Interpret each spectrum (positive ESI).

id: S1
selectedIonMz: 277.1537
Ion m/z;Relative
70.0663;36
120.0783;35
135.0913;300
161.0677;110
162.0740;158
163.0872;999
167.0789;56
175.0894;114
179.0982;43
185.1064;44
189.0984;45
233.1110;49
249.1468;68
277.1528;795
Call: Best ion formula, uncertain: C15H21N2O3+. May be an in-source fragment. (p = 0.59). tR 13.1 min.
Peak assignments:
- 277.1528: precursor
- 185.1064: C12H13N2+ (C3H8O3 lost)
- 163.0872: C9H11N2O+
- 135.0913: C8H11N2+

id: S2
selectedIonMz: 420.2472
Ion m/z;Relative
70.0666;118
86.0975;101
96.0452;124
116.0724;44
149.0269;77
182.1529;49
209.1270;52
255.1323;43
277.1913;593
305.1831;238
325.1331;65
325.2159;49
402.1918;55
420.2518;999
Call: Ion C22H34N3O5+, likely [M+H]+ of C22H33N3O5; structure open. Likely class: Carboxylic acids and derivatives. (p = 0.70). tR 13.0 min.
Peak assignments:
- 420.2518: precursor
- 277.1913: C16H25N2O2+
- 255.1323: C12H19N2O4+
- 209.1270: C11H17N2O2+
- 182.1529: C11H20NO+
- 96.0452: C5H6NO+
- 86.0975: C5H12N+

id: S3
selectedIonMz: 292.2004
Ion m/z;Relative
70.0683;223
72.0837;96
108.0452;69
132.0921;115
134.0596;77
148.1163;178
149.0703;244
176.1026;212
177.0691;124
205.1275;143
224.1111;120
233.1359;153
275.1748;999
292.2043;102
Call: Precursor loses NH3 to 275.1748. Ranked ion formulas (unconfirmed): C16H26N3O2+ (36% of fragment height); C14H27N3NaO2+ (42% of fragment height). If right, neutral C16H25N3O2, [M+H]+. If C16H26N3O2+: main product ions: 275.1748 C16H23N2O2+, 149.0703 C8H9N2O+, 134.0596 C8H8NO+, 108.0452 C6H6NO+. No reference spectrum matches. tR 13.0 min.

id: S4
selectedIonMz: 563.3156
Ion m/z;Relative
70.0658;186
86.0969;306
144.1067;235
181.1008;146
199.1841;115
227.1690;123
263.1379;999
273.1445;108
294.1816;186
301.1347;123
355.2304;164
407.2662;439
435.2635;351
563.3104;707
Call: By mass alone: 86.0969 C5H12N+, 70.0658 C4H8N+. No confident formula. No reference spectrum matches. tR 13.1 min.

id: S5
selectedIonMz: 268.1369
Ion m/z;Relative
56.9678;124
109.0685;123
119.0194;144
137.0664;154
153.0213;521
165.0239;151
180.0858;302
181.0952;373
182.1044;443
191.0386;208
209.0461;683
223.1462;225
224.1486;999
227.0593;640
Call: The ion is C13H19N2O4+. What was isolated is the M+1 isotope of that ion. tR 13.1 min.

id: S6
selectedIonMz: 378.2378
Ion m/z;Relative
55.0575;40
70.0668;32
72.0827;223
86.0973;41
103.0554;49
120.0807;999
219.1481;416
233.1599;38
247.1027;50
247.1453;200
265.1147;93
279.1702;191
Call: [M+H]+ of C20H31N3O4; a weak lead is Phe-Leu-Val, CC(C)CC(NC(=O)C(N)Cc1ccccc1)C(=O)NC(C(=O)O)C(C)C or something close to it. Likely class: Polypeptides. (p = 0.52). tR 13.0 min.
Peak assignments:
- 279.1702: C15H23N2O3+ (C5H9NO lost)
- 247.1453: C14H19N2O2+
- 219.1481: C13H19N2O+
- 120.0807: C8H10N+
- 103.0554: C8H7+
- 86.0973: C5H12N+

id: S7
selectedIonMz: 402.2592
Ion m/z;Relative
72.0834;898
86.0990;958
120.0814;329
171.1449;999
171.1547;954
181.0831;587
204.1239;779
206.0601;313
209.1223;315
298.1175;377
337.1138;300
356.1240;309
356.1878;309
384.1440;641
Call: By mass alone: 120.0814 C8H10N+. No confident formula. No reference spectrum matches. tR 13.0 min.

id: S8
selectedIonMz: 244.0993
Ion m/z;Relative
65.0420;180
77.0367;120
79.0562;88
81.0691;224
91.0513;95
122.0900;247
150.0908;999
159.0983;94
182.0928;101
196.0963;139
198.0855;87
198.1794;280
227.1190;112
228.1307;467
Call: Precursor loses CH4S to 196.0963. No confident formula. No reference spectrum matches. tR 13.1 min.

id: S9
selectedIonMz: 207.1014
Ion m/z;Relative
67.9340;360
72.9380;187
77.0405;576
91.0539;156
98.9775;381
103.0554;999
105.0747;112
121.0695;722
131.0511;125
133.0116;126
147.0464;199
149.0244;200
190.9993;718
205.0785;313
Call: Ion C12H15O3+, likely [M+H]+ of C12H14O3; structure open. Much of the strong signal is not assigned to this ion. tR 13.0 min.

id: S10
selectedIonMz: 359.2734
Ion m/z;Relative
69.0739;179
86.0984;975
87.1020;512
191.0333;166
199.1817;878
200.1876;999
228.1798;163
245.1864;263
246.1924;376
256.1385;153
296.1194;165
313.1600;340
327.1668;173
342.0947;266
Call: The ion is C18H36N3O4+. What was isolated is the M+1 isotope of that ion. tR 13.1 min.

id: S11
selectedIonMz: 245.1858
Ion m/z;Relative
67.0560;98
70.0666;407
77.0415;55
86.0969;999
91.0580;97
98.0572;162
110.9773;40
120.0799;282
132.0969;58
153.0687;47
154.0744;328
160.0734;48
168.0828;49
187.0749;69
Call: Ion C12H25N2O3+, likely [M+H]+ of C12H24N2O3; structure open. Likely class: Carboxylic acids and derivatives. A better scan would help confirm this. (p = 0.85). tR 13.0 min.
Peak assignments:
- 120.0799: C8H10N+
- 86.0969: C5H12N+
Possible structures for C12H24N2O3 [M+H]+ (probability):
- Leucylleucine, CC(C)CC(N)C(=O)NC(CC(C)C)C(=O)O 0.10
- H-Leu-Ile-OH, CCC(C)C(NC(=O)C(N)CC(C)C)C(=O)O 0.05
- something else 0.85

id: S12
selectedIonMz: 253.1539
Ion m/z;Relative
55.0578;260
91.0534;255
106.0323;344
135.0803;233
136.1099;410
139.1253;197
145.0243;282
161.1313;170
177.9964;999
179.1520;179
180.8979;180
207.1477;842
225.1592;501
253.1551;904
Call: Best ion formula, uncertain: C13H21N2O3+. Much of the strong signal is not assigned to this ion. tR 13.1 min.

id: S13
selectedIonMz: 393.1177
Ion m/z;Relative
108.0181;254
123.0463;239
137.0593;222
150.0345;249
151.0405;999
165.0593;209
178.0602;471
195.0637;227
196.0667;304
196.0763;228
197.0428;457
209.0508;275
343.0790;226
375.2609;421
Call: By mass alone: 108.0181 C4H2N3O+. No confident formula. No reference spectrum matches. tR 13.1 min.

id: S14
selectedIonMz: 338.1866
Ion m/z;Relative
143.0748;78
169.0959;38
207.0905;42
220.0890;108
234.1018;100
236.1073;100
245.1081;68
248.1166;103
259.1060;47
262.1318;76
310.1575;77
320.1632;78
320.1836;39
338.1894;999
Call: Precursor loses C2H4 to 310.1575. Ranked ion formulas (unconfirmed): C20H24N3O2+ (58% of fragment height). If right, neutral C20H23N3O2, [M+H]+. If C20H24N3O2+: main product ions: 310.1575 C18H20N3O2+, 248.1166 C16H14N3+, 245.1081 C17H13N2+, 236.1073 C16H14NO+, 234.1018 C15H12N3+, 207.0905 C14H11N2+. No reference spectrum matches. tR 13.0 min.

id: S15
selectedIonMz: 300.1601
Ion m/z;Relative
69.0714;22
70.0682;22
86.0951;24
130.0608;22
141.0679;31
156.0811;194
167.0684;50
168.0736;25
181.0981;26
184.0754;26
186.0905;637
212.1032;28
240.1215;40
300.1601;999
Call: Best ion formula, uncertain: C18H22NO3+. (p = 0.59). tR 13.0 min.
Peak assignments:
- 300.1601: precursor
- 186.0905: C12H12NO+
- 184.0754: C12H10NO+
- 156.0811: C11H10N+

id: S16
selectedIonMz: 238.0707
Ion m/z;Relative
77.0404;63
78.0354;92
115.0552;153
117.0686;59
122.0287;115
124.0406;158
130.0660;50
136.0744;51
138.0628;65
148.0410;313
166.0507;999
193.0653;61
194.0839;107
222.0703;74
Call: By mass alone: 130.0660 C9H8N+. No confident formula. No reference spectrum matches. tR 13.0 min.

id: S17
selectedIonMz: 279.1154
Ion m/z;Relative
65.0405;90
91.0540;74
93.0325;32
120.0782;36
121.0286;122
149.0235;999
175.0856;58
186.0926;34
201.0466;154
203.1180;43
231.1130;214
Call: Precursor loses CH4S to 231.1130. By mass alone: 91.0540 C7H7+. No confident formula. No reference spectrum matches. tR 13.0 min.

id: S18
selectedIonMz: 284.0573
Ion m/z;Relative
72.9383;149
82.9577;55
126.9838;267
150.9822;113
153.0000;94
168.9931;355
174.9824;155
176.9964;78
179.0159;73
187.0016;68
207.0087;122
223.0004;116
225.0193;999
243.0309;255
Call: Ranked ion formulas (unconfirmed): C10H13F3NO3S+ (69% of fragment height). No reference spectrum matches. tR 13.1 min.

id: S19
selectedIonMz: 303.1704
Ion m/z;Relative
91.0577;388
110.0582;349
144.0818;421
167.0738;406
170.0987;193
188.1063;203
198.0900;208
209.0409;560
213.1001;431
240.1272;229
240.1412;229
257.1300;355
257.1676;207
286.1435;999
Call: Precursor loses NH3 to 286.1435, C2H6O to 257.1300. By mass alone: 144.0818 C10H10N+. No confident formula. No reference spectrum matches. tR 13.1 min.

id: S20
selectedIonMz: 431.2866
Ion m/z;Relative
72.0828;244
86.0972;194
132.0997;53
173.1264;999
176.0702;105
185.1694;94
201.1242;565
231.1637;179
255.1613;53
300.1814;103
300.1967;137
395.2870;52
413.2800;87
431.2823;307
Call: Best ion formula, uncertain: C20H39N4O6+. tR 13.0 min.

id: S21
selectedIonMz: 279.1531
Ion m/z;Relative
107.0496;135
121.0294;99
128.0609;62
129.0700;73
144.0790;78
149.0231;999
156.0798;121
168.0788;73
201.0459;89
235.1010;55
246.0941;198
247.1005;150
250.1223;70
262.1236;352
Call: By mass alone: 129.0700 C10H9+. No confident formula. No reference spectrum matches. tR 13.1 min.

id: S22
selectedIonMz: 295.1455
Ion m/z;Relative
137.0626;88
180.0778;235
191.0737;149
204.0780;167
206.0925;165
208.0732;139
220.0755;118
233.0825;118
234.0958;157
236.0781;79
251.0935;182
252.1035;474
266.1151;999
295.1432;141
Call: Best ion formula, uncertain: C18H19N2O2+. tR 13.0 min.

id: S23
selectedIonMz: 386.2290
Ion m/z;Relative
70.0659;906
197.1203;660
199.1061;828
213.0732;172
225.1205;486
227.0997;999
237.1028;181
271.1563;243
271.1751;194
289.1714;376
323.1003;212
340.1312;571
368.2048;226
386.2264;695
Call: By mass alone: 70.0659 C4H8N+. No confident formula. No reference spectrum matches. tR 13.0 min.

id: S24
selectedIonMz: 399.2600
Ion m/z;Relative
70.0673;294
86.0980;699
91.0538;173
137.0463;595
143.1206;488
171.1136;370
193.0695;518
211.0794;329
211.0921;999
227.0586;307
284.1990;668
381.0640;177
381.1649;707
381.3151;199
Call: By mass alone: 91.0538 C7H7+. No confident formula. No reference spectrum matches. tR 13.1 min.

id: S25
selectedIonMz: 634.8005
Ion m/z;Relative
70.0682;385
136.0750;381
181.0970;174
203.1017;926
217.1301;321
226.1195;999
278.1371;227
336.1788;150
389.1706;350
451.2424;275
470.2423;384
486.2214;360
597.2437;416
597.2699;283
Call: No confident formula. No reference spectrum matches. tR 13.0 min.

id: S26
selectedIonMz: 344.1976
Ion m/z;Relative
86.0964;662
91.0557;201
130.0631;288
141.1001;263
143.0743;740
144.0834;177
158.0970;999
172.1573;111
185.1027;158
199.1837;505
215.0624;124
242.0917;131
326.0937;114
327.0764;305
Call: Best ion formula, uncertain: C19H26N3O3+. tR 13.0 min.

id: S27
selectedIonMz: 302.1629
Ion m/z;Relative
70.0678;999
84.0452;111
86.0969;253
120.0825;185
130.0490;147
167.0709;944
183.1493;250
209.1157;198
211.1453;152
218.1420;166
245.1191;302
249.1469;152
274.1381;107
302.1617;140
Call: By mass alone: 86.0969 C5H12N+, 84.0452 C4H6NO+. No confident formula. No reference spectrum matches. tR 12.9 min.

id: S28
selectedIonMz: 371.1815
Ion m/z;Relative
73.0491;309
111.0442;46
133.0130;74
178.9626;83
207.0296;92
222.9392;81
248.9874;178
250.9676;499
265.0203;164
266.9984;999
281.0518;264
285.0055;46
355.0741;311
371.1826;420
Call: Reads as siloxane background ion. (p = 0.95). tR 13.0 min.

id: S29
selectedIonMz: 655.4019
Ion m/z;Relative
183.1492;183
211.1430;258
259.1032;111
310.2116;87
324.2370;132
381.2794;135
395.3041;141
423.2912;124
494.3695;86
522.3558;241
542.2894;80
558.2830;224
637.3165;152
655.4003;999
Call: Best ion formula, uncertain: C31H55N6O9+. (p = 0.56). tR 13.0 min.
Peak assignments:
- 655.4003: precursor
- 522.3558: C28H48N3O6+
- 324.2370: C15H34NO6+
- 310.2116: C16H28N3O3+
- 183.1492: C10H19N2O+

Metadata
Source given for the study: vinegar
MS platform: Agilent 5977B,  TripleTOF5600
Material: commercial vinegar
Data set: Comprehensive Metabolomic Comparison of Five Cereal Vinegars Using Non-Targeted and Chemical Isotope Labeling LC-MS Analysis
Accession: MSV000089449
